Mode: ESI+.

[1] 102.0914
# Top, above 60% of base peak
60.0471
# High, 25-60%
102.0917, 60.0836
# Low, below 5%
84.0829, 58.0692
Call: Tentative composition C5H12NO+. RT 6.9 min.

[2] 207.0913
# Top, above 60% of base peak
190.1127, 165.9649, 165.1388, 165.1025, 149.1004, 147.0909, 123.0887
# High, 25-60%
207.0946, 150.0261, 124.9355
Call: Unknown. RT 7.0 min.

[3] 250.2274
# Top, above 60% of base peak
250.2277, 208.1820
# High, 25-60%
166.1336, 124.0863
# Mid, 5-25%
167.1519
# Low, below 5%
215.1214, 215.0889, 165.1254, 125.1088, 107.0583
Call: Ion C15H28N3+, likely [M+H]+ of C15H27N3; structure open. Estimated probability 0.86. RT 7.0 min.
Peaks: m/z 124.0863 C6H10N3+ | m/z 166.1336 C9H16N3+ (loss of C6H12) | m/z 208.1820 C12H22N3+ (loss of C3H6) | m/z 250.2277 C15H28N3+ precursor

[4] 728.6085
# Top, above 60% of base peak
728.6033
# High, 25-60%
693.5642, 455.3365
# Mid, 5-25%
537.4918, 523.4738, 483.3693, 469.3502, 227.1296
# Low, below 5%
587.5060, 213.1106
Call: Tentative composition C42H82NO8+. RT 7.0 min.
Peaks: m/z 213.1106 C11H17O4+ | m/z 455.3365 C26H47O6+ | m/z 469.3502 C27H49O6+ | m/z 483.3693 C28H51O6+ | m/z 523.4738 C33H63O4+ | m/z 537.4918 C34H65O4+ | m/z 693.5642 C42H77O7+ (loss of H2O + NH3) | m/z 728.6033 C42H82NO8+ precursor

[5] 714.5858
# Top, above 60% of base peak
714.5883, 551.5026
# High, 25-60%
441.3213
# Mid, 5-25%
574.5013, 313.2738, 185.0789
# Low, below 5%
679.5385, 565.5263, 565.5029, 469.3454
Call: Ion C41H80NO8+, likely [M+NH4]+ of C41H76O8; structure open. Estimated probability 0.95. RT 7.1 min.
Peaks: m/z 313.2738 C19H37O3+ | m/z 441.3213 C25H45O6+ | m/z 551.5026 C35H67O4+ | m/z 574.5013 C33H68NO6+ | m/z 714.5883 C41H80NO8+ precursor

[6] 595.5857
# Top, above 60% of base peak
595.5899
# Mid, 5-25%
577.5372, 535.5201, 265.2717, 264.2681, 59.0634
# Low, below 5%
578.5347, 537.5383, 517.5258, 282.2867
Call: Likely inorganic or metal-containing ion. A better scan would help confirm this. Estimated probability 0.78. RT 7.1 min.

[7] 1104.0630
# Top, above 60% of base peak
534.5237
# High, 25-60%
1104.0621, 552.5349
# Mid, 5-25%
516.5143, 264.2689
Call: Tentative composition C70H139N2O6+. Much of the strong signal is not assigned to this ion. RT 7.1 min.

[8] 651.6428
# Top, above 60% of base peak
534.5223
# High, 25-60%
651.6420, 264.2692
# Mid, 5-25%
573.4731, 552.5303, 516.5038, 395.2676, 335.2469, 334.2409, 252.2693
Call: Probably Cer 41:2;O2, C41H79NO3, as [M+NH4]+. Estimated probability 0.88. RT 7.2 min.
Peaks: m/z 252.2693 C17H34N+ | m/z 264.2692 C18H34N+ | m/z 534.5223 C35H68NO2+ | m/z 552.5303 C35H70NO3+ (loss of C6H13N) | m/z 651.6420 C41H83N2O3+ precursor

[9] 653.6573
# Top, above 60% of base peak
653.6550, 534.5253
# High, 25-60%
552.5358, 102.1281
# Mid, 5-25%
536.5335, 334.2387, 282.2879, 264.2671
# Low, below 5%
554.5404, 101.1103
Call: Ranked ion formulas (unconfirmed): C41H85N2O3+ (50% of fragment height). Small ions: 102.1281 C6H16N+. RT 7.2 min.

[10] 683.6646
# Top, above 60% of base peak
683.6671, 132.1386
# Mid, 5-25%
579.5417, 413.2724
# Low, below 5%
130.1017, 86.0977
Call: Ranked ion formulas (unconfirmed): C42H87N2O4+ (59% of fragment height). Small ions: 132.1386 C7H18NO+. RT 7.2 min.

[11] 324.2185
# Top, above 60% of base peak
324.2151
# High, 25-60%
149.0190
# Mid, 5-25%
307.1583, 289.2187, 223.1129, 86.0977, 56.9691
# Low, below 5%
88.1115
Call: Small ions: 88.1115 C5H14N+, 86.0977 C5H12N+. RT 7.5 min.

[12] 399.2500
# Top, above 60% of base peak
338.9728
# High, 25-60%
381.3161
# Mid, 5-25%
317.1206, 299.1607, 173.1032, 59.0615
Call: Tentative composition C18H40O7P+. The call may need more than this one scan. RT 7.5 min.

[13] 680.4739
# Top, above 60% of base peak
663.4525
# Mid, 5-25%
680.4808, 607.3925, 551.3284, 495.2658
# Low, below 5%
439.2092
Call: Tentatively Tris(2,4-di-tert-butylphenyl)phosphate, CC(C)(C)c1ccc(OP(=O)(Oc2ccc(C(C)(C)C)cc2C(C)(C)C)Oc2ccc(C(C)(C)C)cc2C(C)(C)C)c(C(C)(C)C)c1 (C42H63O4P, [M+NH4]+). Estimated probability 0.55. RT 7.5 min.
Peaks: m/z 495.2658 C30H40O4P+ | m/z 551.3284 C34H48O4P+ | m/z 607.3925 C38H56O4P+ (loss of C4H11N) | m/z 663.4525 C42H64O4P+ (loss of NH3) | m/z 680.4808 C42H67NO4P+ precursor
Chance of each structure for C42H63O4P [M+NH4]+: Tris(2,4-di-tert-butylphenyl)phosphate, CC(C)(C)c1ccc(OP(=O)(Oc2ccc(C(C)(C)C)cc2C(C)(C)C)Oc2ccc(C(C)(C)C)cc2C(C)(C)C)c(C(C)(C)C)c1 (0.55) | tris(3,5-ditert-butylphenyl) phosphate, CC(C)(C)c1cc(OP(=O)(Oc2cc(C(C)(C)C)cc(C(C)(C)C)c2)Oc2cc(C(C)(C)C)cc(C(C)(C)C)c2)cc(C(C)(C)C)c1 (0.04) | none of these (0.41)

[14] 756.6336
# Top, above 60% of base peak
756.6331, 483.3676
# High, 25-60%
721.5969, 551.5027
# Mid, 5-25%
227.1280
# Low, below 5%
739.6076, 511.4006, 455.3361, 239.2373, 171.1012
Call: Tentative composition C44H86NO8+. RT 7.6 min.
Peaks: m/z 227.1280 C12H19O4+ | m/z 455.3361 C26H47O6+ | m/z 483.3676 C28H51O6+ | m/z 551.5027 C35H67O4+ | m/z 721.5969 C44H81O7+ (loss of H2O + NH3) | m/z 739.6076 C44H83O8+ (loss of NH3) | m/z 756.6331 C44H86NO8+ precursor

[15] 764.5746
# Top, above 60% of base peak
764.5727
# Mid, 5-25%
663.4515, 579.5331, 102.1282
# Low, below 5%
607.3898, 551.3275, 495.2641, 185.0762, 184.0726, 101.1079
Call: Small ions: 102.1282 C6H16N+, 101.1079 C5H13N2+. RT 7.6 min.

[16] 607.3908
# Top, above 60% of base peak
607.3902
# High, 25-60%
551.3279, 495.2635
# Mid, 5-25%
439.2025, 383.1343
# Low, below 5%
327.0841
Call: Ion C38H56O4P+, likely [M+H]+ of C38H55O4P; structure open. Estimated probability 0.87. RT 7.6 min.
Peaks: m/z 439.2025 C26H32O4P+ | m/z 495.2635 C30H40O4P+ | m/z 551.3279 C34H48O4P+ (loss of C4H8) | m/z 607.3902 C38H56O4P+ precursor
Chance of each structure for C38H55O4P [M+H]+: CC(C)(C)c1ccc(OP(=O)(Oc2ccc(C(C)(C)C)cc2C(C)(C)C)Oc2ccc(C(C)(C)C)cc2C(C)(C)C)cc1 (in silico) (0.16) | (2-tert-butylphenyl) bis(2,4-ditert-butylphenyl) phosphate, CC(C)(C)c1ccc(OP(=O)(Oc2ccccc2C(C)(C)C)Oc2ccc(C(C)(C)C)cc2C(C)(C)C)c(C(C)(C)C)c1 (0.04) | none of these (0.80)

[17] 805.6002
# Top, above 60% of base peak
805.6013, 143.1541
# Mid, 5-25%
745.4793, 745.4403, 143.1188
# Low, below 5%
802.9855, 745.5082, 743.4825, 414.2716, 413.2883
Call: Small ions: 143.1541 C8H19N2+, 143.1188 C7H15N2O+. RT 7.6 min.

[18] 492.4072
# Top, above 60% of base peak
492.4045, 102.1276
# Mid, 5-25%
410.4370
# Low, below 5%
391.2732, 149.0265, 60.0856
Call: Tentative composition C30H54NO4+. Estimated probability 0.81. RT 7.9 min.

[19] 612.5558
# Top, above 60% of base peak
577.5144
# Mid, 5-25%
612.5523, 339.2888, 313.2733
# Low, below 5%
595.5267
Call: Tentative composition C37H74NO5+. RT 8.0 min.
Peaks: m/z 313.2733 C19H37O3+ | m/z 339.2888 C21H39O3+ | m/z 577.5144 C37H69O4+ (loss of H2O + NH3) | m/z 612.5523 C37H74NO5+ precursor

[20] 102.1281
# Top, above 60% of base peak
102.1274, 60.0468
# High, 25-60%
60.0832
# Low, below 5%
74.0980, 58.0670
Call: Tentative composition C6H16N+. RT 8.0 min.

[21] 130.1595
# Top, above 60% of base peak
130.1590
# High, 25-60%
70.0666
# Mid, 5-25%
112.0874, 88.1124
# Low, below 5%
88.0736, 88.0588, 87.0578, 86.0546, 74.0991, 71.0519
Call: Neutral losses: C3H6 to 88.1124. Small ions: 88.1124 C5H14N+. RT 8.1 min.

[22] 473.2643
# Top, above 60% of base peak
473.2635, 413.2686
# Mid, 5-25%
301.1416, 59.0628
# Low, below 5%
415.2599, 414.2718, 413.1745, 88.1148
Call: Ranked ion formulas (unconfirmed): C22H43NaO7P+ (63% of fragment height). RT 8.1 min.

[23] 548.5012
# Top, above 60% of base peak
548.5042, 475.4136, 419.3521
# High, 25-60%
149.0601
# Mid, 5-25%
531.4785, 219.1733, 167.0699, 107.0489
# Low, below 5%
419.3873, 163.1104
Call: [M+NH4]+ of C35H62O3; probably Irganox 1076, CCCCCCCCCCCCCCCCCCOC(=O)CCc1cc(C(C)(C)C)c(O)c(C(C)(C)C)c1 or a near isomer. Likely class: Fatty Acyls. Estimated probability 0.77. RT 8.2 min.
Peaks: m/z 107.0489 C7H7O+ | m/z 149.0601 C9H9O2+ | m/z 163.1104 C11H15O+ | m/z 167.0699 C9H11O3+ | m/z 219.1733 C15H23O+ | m/z 419.3521 C27H47O3+ | m/z 419.3873 C28H51O2+ | m/z 475.4136 C31H55O3+ (loss of C4H11N) | m/z 531.4785 C35H63O3+ (loss of NH3) | m/z 548.5042 C35H66NO3+ precursor
Chance of each structure for C35H62O3 [M+NH4]+: Irganox 1076, CCCCCCCCCCCCCCCCCCOC(=O)CCc1cc(C(C)(C)C)c(O)c(C(C)(C)C)c1 (0.77) | octadecyl 3-(2,3-ditert-butyl-4-hydroxyphenyl)propanoate, CCCCCCCCCCCCCCCCCCOC(=O)CCc1ccc(O)c(C(C)(C)C)c1C(C)(C)C (0.03) | none of these (0.20)

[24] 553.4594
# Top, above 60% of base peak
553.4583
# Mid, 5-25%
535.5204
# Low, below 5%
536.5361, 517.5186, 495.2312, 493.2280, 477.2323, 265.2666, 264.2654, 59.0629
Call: The ion is C35H62NaO3+. Another ion of the same compound would help confirm this. RT 8.2 min.

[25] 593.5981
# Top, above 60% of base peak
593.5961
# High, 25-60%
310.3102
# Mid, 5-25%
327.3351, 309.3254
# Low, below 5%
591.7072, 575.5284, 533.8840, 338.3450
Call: [M+H]+ of C38H76N2O2; probably CCCCCCCCCCCCCCCCCC(=O)NCCNC(=O)CCCCCCCCCCCCCCCCC or a near isomer. Estimated probability 0.74. RT 8.3 min.
Peaks: m/z 309.3254 C20H41N2+ | m/z 310.3102 C20H40NO+ | m/z 327.3351 C20H43N2O+ | m/z 593.5961 C38H77N2O2+ precursor
Chance of each structure for C38H76N2O2 [M+H]+: CCCCCCCCCCCCCCCCCC(=O)NCCNC(=O)CCCCCCCCCCCCCCCCC (0.74) | none of these (0.26)

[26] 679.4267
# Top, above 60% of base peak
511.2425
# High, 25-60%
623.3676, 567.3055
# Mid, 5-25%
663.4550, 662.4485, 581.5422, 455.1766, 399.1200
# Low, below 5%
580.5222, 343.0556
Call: Ranked ion formulas (unconfirmed): C34H63O13+ (61% of fragment height). Neutral losses: C4H8 to 623.3676. RT 8.4 min.

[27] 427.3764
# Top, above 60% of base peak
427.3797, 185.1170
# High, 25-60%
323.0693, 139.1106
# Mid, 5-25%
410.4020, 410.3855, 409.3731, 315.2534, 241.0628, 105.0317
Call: Tentative composition C26H51O4+. RT 8.8 min.

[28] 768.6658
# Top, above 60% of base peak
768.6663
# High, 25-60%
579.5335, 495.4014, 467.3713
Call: Tentative composition C46H90NO7+. RT 8.8 min.
Peaks: m/z 467.3713 C28H51O5+ | m/z 495.4014 C30H55O5+ | m/z 579.5335 C37H71O4+ | m/z 768.6663 C46H90NO7+ precursor

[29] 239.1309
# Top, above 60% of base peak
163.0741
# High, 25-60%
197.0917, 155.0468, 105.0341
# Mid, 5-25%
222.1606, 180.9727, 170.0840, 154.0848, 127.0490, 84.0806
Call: Small ions: 84.0806 C5H10N+. RT 9.1 min.

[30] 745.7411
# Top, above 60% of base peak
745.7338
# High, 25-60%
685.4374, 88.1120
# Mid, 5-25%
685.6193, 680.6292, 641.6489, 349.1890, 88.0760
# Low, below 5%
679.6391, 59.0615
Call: Small ions: 88.1120 C5H14N+, 88.0760 C4H10NO+. RT 9.3 min.

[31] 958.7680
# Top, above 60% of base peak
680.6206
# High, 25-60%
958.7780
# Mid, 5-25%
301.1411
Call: Tentative composition C56H105NNaO9+. Another ion of the same compound would help confirm this. Estimated probability 0.67. RT 9.3 min.

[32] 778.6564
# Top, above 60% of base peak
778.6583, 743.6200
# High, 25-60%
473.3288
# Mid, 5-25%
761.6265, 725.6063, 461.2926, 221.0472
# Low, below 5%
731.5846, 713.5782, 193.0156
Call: Neutral losses: NH3 to 761.6265, H2O + NH3 to 743.6200. RT 9.5 min.

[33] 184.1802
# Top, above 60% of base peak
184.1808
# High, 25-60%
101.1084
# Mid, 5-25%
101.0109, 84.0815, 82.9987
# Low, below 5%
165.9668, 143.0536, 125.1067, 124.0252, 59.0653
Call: Ranked ion formulas (unconfirmed): C10H22N3+ (36% of fragment height). Small ions: 101.1084 C5H13N2+, 84.0815 C5H10N+. RT 9.6 min.

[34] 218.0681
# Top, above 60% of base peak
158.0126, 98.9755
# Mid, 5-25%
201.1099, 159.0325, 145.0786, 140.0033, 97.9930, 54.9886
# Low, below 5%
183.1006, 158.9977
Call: Likely calcium adduct ion: CaC5H17NO4Na+. Estimated probability 0.55. RT 9.7 min.

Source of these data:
Method: QTOF positive mode
Run type: standard
Material: lipid standards
Dataset: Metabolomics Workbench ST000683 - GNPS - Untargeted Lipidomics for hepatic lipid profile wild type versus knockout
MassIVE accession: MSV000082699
